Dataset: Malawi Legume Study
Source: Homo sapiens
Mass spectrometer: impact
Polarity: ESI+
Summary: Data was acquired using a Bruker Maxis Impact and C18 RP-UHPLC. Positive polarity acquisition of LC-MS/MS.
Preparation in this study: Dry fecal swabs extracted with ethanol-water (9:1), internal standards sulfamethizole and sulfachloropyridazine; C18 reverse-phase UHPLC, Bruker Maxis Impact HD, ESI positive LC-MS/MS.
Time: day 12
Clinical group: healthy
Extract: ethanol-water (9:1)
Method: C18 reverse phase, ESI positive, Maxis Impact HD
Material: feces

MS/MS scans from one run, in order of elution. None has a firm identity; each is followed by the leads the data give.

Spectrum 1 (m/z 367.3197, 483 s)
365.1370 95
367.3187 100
Best ion formula, uncertain: C23H43O3+. A better scan would help confirm this.

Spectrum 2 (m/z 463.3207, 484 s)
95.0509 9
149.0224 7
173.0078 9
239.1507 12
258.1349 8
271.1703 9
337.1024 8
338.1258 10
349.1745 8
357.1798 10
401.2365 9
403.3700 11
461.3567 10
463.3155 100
Best ion formula, uncertain: C29H44NaO3+. This ion alone may not settle the call.

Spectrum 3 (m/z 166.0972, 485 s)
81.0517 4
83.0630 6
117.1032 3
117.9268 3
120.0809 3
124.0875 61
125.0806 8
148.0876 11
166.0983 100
Likely formula C8H11N3O ([M+H]+, ion C8H12N3O+). A better scan would help confirm this.
Ranked candidates for C8H11N3O [M+H]+: N-(2,5-dimethylpyrimidin-4-yl)acetamide, CC(=O)Nc1nc(C)ncc1C (in silico): 0.06 | N-(2,6-dimethylpyrimidin-4-yl)acetamide, CC(=O)Nc1cc(C)nc(C)n1 (in silico): 0.04 | N-(4,6-dimethylpyrimidin-2-yl)acetamide, CC(=O)Nc1nc(C)cc(C)n1: 0.04 | none of these: 0.86

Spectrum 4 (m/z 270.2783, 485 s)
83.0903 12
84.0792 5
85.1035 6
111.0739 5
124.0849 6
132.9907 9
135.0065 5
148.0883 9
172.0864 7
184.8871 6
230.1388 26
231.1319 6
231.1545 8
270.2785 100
Best ion formula, uncertain: C17H36NO+. A better scan would help confirm this.

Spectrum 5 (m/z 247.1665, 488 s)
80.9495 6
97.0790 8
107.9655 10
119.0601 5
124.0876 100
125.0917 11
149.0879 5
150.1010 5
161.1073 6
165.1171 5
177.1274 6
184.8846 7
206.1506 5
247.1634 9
The ion is C12H19N6+. A better scan would help confirm this.

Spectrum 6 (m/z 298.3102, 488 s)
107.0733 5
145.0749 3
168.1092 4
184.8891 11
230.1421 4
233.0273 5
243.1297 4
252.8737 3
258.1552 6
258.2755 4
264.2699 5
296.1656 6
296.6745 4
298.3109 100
Best ion formula, uncertain: C19H40NO+.

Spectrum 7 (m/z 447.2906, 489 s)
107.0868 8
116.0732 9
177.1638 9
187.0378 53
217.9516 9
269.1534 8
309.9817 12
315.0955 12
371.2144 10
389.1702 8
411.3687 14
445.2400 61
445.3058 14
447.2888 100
Best ion formula, uncertain: C28H40NaO3+. A better scan would help confirm this.

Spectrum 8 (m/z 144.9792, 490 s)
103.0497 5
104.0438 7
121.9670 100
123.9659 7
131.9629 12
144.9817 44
Likely inorganic or metal-containing ion.

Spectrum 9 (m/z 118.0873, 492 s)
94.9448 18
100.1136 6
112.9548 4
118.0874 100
Best ion formula, uncertain: C5H12NO2+. A better scan would help confirm this.

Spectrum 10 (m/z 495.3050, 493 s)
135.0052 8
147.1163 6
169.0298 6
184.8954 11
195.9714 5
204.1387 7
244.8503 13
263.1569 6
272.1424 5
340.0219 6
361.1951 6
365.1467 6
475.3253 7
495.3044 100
Best ion formula, uncertain: C29H44NaO5+. This ion alone may not settle the call.

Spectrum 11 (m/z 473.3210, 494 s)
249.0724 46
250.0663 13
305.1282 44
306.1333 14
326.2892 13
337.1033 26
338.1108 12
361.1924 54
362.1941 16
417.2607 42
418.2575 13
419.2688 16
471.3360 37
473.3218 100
Best ion formula, uncertain: C29H46O3P+. A better scan would help confirm this. Much of the strong signal is not assigned to this ion.

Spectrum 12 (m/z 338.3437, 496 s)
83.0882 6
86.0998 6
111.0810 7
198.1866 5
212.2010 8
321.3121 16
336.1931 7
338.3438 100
Best ion formula, uncertain: C22H44NO+.

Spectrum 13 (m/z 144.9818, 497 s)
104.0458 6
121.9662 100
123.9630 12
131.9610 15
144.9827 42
Likely inorganic or metal-containing ion.

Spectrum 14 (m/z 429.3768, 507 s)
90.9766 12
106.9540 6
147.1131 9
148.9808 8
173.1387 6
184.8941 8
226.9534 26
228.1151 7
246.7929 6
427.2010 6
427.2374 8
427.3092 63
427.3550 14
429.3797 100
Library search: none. No formula scored well. Fragments with one fitting formula: 173.1387 C7H17N4O+.

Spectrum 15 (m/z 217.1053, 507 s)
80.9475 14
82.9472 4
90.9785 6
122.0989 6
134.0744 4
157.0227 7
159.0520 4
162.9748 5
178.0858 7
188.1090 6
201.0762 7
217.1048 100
Likely inorganic or metal-containing ion. A better scan would help confirm this.
